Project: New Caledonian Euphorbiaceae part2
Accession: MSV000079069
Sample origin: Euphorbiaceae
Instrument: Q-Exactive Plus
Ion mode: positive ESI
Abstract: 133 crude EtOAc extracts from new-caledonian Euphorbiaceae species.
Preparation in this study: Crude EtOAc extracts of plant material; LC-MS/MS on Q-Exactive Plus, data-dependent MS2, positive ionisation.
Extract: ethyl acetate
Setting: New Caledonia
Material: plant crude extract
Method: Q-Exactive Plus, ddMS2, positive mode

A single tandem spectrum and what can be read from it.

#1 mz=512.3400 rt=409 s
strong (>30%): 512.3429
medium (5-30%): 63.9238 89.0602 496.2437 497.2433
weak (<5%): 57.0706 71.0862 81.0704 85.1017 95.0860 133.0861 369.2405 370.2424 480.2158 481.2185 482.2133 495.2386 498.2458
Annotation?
Fragments with one fitting formula: 133.0861 C6H13O3+, 89.0602 C4H9O2+, 71.0862 C5H11+. Possible markers: 133.0861 (polyethylene glycol unit), 89.0602 (polyethylene glycol unit). No formula scored well. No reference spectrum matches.
